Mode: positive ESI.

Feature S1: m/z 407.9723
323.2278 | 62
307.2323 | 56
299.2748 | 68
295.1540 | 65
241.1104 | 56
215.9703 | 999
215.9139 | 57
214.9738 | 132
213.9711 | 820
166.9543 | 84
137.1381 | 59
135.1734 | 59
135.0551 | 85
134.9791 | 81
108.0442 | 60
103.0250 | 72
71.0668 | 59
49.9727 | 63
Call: Tentatively 8-Br-cAMP, Nc1ncnc2c1nc(Br)n2C1OC2COP(=O)(O)OC2C1O (C10H11BrN5O6P, [M+H]+). RT 2.6 min.
Ranked candidates for C10H11BrN5O6P [M+H]+: 8-Br-cAMP, Nc1ncnc2c1nc(Br)n2C1OC2COP(=O)(O)OC2C1O, p=60%; not listed, p=40%
Peak assignments: 108.0442 = C6H6NO+; 134.9791 = C4H8Br+

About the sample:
Instrument: maXis
Study design: A library of known pharmacologically active compounds was pooled by plate row and analysed by LC-MS/MS to build reference spectra for a spectral library. Each run holds a pool of compounds from one library stock plate, with no biological comparison.
Preparation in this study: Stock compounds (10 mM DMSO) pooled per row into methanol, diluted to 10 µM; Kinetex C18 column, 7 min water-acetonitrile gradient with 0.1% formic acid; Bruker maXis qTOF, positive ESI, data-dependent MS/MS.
Extract: methanol
Dose: 10 µM
Run type: standard
Project: NIH Pharmacologically Active Library
